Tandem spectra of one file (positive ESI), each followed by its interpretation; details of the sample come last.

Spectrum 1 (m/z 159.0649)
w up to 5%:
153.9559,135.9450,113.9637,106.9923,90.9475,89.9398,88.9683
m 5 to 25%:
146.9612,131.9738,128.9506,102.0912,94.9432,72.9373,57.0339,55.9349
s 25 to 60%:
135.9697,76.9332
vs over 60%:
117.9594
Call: C7H11O4+; most likely C7H10O4 as [M+H]+. No structure assigned. Much of the strong signal is not assigned to this ion. RT = 346 s

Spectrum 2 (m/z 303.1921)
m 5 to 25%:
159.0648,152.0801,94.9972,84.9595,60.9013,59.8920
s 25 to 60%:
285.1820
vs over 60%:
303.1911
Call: A weak lead: FA 17:3;O, C17H28O3, [M+Na]+. A better scan would help confirm this. Estimated probability 0.53. RT = 347 s.
Peak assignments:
- 303.1911: precursor
- 285.1820: C17H26NaO2+

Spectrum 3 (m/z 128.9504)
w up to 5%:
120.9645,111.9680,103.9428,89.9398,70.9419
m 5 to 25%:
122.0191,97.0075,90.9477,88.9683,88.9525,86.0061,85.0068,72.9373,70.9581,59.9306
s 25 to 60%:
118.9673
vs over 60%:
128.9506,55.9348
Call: Likely inorganic or metal-containing ion. Estimated probability 0.80. RT = 348 s

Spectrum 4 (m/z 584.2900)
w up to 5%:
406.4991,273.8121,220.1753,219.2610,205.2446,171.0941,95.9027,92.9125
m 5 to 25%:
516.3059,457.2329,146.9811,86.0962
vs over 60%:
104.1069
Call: Low-mass fragments fit 104.1069 C5H14NO+, 86.0962 C5H12N+. RT = 349 s

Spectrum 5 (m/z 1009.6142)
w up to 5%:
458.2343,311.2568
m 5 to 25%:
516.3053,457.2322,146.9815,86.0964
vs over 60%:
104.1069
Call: Low-mass fragments fit 104.1069 C5H14NO+, 86.0964 C5H12N+. RT = 350 s

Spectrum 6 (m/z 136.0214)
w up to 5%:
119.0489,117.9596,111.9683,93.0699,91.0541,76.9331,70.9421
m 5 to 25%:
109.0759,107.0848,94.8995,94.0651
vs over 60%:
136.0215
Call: Likely inorganic or metal-containing ion. A better scan would help confirm this. Estimated probability 0.78. RT = 351 s

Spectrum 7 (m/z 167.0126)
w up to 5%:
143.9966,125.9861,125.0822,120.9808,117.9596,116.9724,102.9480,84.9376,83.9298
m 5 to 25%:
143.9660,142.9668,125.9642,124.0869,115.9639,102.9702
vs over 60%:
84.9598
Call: Likely inorganic or metal-containing ion. Estimated probability 0.80. RT = 352 s

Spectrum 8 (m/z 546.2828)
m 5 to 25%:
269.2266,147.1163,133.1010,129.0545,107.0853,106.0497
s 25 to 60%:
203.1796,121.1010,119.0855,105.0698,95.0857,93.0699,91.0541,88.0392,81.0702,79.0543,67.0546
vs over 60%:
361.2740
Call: A weak lead: LPS 20:4, C26H44NO9P, [M+H]+. Estimated probability 0.53. RT = 354 s.
Peak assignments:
- 361.2740: C23H37O3+
- 269.2266: C20H29+
- 203.1796: C15H23+
- 147.1163: C11H15+
- 133.1010: C10H13+
- 129.0545: C6H9O3+
- 121.1010: C9H13+
- 119.0855: C9H11+
- 107.0853: C8H11+
- 106.0497: C3H8NO3+
- 105.0698: C8H9+
- 95.0857: C7H11+
- 93.0699: C7H9+
- 91.0541: C7H7+
- 88.0392: C3H6NO2+
- 81.0702: C6H9+
- 79.0543: C6H7+
- 67.0546: C5H7+

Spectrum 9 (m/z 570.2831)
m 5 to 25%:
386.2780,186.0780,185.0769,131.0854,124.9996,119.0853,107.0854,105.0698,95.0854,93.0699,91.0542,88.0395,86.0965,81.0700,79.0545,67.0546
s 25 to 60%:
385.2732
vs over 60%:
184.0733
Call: A weak lead: LPS 22:6, C28H44NO9P, [M+H]+. A better scan would help confirm this. Estimated probability 0.53. RT = 356 s.
Peak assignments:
- 385.2732: C25H37O3+
- 184.0733: C5H15NO4P+
- 131.0854: C10H11+
- 124.9996: C2H6O4P+
- 119.0853: C9H11+
- 107.0854: C8H11+
- 105.0698: C8H9+
- 95.0854: C7H11+
- 93.0699: C7H9+
- 91.0542: C7H7+
- 88.0395: C3H6NO2+
- 86.0965: C5H12N+
- 81.0700: C6H9+
- 79.0545: C6H7+
- 67.0546: C5H7+

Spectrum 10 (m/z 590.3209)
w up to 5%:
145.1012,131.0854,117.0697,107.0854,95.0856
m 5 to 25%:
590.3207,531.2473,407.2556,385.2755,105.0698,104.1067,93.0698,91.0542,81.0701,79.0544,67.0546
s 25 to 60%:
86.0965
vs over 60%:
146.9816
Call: A weak lead: LPC 22:6, C30H50NO7P, [M+Na]+. Estimated probability 0.60. RT = 358 s.
Peak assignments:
- 590.3207: precursor
- 531.2473: C27H41NaO7P+
- 146.9816: C2H5NaO4P+
- 145.1012: C11H13+
- 131.0854: C10H11+
- 117.0697: C9H9+
- 105.0698: C8H9+
- 104.1067: C5H14NO+
- 95.0856: C7H11+
- 93.0698: C7H9+
- 91.0542: C7H7+
- 86.0965: C5H12N+
- 81.0701: C6H9+
- 79.0544: C6H7+
- 67.0546: C5H7+

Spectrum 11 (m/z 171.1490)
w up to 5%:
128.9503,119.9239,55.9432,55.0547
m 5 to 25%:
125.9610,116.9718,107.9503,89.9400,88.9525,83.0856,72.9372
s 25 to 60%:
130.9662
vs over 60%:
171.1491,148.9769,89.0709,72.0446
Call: [M+H]+ of C9H18N2O; best candidate, uncertain: 3-Cyclohexyl-1,1-dimethylurea, CN(C)C(=O)NC1CCCCC1. RT = 359 s

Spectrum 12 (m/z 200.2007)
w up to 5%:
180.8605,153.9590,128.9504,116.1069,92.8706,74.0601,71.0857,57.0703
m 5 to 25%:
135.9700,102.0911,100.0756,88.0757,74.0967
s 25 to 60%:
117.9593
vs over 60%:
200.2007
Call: C12H26NO+; most likely C12H25NO as [M+H]+. No structure assigned. Likely class: Fatty Acyls. Estimated probability 0.99. RT = 359 s.
Candidates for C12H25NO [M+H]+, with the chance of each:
- N,N-diethyloctanamide, CCCCCCCC(=O)N(CC)CC: 0.09
- Dodecanamide, CCCCCCCCCCCC(N)=O: 0.07
- other: 0.84
Peak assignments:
- 200.2007: precursor
- 116.1069: C6H14NO+
- 102.0911: C5H12NO+
- 100.0756: C5H10NO+
- 88.0757: C4H10NO+
- 74.0967: C4H12N+
- 74.0601: C3H8NO+
- 71.0857: C5H11+
- 57.0703: C4H9+

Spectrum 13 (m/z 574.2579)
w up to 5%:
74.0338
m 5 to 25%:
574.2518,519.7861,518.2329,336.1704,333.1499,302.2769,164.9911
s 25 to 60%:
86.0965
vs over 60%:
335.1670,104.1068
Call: Low-mass fragments fit 104.1068 C5H14NO+, 86.0965 C5H12N+. RT = 360 s

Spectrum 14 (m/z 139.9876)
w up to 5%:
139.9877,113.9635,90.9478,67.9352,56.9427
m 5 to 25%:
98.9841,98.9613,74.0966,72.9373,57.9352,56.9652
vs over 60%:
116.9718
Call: Likely inorganic or metal-containing ion. Estimated probability 0.80. RT = 361 s

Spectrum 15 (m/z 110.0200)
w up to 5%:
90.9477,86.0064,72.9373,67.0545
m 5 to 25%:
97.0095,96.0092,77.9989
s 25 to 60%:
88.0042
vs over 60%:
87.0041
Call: Probably not a sample metabolite as such: magnesium adduct ion, MgC2H4N3O+. A better scan would help confirm this. Estimated probability 0.89. RT = 362 s

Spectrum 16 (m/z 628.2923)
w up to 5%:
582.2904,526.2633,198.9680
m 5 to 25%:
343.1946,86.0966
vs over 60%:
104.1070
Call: Low-mass fragments fit 104.1070 C5H14NO+, 86.0966 C5H12N+. RT = 362 s

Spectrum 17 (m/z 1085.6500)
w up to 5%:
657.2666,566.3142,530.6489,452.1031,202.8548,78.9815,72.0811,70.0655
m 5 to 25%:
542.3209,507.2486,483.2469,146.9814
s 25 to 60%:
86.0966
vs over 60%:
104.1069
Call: Tentative composition C54H100N2NaO14P2+. Estimated probability 0.64. RT = 363 s.
Peak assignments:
- 146.9814: C2H5NaO4P+
- 104.1069: C5H14NO+
- 86.0966: C5H12N+
- 72.0811: C4H10N+

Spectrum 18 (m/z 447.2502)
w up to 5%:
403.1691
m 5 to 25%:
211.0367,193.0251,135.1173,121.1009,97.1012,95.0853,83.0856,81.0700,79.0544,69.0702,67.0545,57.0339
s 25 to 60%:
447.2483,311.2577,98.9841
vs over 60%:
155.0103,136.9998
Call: Tentative composition C22H40O7P+. A better scan would help confirm this. Estimated probability 0.76. RT = 363 s.
Peak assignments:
- 447.2483: precursor
- 311.2577: C19H35O3+
- 211.0367: C6H12O6P+
- 193.0251: C6H10O5P+
- 155.0103: C3H8O5P+
- 136.9998: C3H6O4P+
- 135.1173: C10H15+
- 121.1009: C9H13+
- 98.9841: H4O4P+
- 97.1012: C7H13+
- 95.0853: C7H11+
- 83.0856: C6H11+
- 81.0700: C6H9+
- 79.0544: C6H7+
- 69.0702: C5H9+
- 67.0545: C5H7+
- 57.0339: C3H5O+

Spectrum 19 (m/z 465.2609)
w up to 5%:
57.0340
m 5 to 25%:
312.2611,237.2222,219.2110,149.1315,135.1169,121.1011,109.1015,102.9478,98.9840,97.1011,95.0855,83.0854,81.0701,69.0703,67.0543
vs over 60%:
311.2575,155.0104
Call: A weak lead: LPG 16:1, C22H43O9P, [M+H-H2O]+. Estimated probability 0.59. RT = 365 s.
Peak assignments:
- 311.2575: C19H35O3+
- 219.2110: C16H27+
- 155.0104: C3H8O5P+
- 149.1315: C11H17+
- 135.1169: C10H15+
- 121.1011: C9H13+
- 109.1015: C8H13+
- 98.9840: H4O4P+
- 97.1011: C7H13+
- 95.0855: C7H11+
- 83.0854: C6H11+
- 81.0701: C6H9+
- 69.0703: C5H9+
- 67.0543: C5H7+
- 57.0340: C3H5O+

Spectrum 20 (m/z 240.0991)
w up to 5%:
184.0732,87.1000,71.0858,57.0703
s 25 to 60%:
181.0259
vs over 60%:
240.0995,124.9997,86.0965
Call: Tentatively C[N+](C)(C)CCOP(=O)(O)OCCC=O or a related isomer (C8H19NO5P, [M]+). Likely class: Organic phosphoric acids and derivatives. Estimated probability 0.50. RT = 366 s.
Candidates, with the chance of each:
- Glycero-3-phosphocholine, C[N+](C)(C)CCOP(=O)([O-])OCC(O)CO as [M+H-H2O]+: 0.30
- C[N+](C)(C)CCOP(=O)(O)OCCC=O as [M]+: 0.21
- C[N+](C)(C)CCOP(=O)([O-])OCC1CO1 as [M+H]+: 0.06
- 2-oxopropyl 2-(trimethylazaniumyl)ethyl phosphate, CC(=O)COP(=O)([O-])OCC[N+](C)(C)C as [M]+: 0.06
- other: 0.37
Peak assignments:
- 240.0995: precursor
- 184.0732: C5H15NO4P+
- 181.0259: C5H10O5P+
- 124.9997: C2H6O4P+
- 86.0965: C5H12N+

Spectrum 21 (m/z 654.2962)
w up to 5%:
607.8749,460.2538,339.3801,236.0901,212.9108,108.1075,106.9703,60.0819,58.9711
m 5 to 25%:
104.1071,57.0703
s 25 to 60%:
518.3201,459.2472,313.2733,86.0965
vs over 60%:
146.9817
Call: Low-mass fragments fit 104.1071 C5H14NO+, 86.0965 C5H12N+, 57.0703 C4H9+. RT = 367 s

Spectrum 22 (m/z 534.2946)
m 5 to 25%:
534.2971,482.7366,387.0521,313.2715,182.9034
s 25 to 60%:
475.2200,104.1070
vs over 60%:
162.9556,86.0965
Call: C24H50KNO7P+; most likely C24H50NO7P as [M+K]+. No structure assigned. Likely class: Glycerophospholipids. Estimated probability 0.98. RT = 367 s.
Peak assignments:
- 534.2971: precursor
- 475.2200: C21H41KO7P+
- 162.9556: C2H5KO4P+
- 104.1070: C5H14NO+
- 86.0965: C5H12N+

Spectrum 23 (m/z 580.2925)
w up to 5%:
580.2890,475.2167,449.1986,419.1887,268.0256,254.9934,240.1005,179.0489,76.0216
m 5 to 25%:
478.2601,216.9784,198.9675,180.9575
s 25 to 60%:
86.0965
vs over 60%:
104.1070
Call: Low-mass fragments fit 104.1070 C5H14NO+, 86.0965 C5H12N+. RT = 367 s

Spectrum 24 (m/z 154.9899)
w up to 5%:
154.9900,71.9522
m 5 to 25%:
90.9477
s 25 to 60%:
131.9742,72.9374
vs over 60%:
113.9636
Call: Likely inorganic or metal-containing ion. Estimated probability 0.80. RT = 368 s

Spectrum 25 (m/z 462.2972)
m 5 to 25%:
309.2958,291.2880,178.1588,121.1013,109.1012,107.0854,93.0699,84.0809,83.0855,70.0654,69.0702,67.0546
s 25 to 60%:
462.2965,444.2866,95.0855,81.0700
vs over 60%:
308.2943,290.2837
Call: Probably LPE O-18:3, C23H44NO6P, as [M+H]+. Estimated probability 0.84. RT = 369 s.
Peak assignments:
- 462.2965: precursor
- 444.2866: C23H43NO5P+
- 308.2943: C20H38NO+
- 290.2837: C20H36N+
- 178.1588: C12H20N+
- 121.1013: C9H13+
- 109.1012: C8H13+
- 107.0854: C8H11+
- 95.0855: C7H11+
- 93.0699: C7H9+
- 84.0809: C5H10N+
- 83.0855: C6H11+
- 81.0700: C6H9+
- 70.0654: C4H8N+
- 69.0702: C5H9+
- 67.0546: C5H7+

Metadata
Source: Mus musculus
Instrument: Q Exactive
Preparation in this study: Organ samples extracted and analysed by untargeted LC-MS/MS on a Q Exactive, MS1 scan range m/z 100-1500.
Run details: material: lung; sex: female
Study: ABX 3D Mouse Plates 22-28
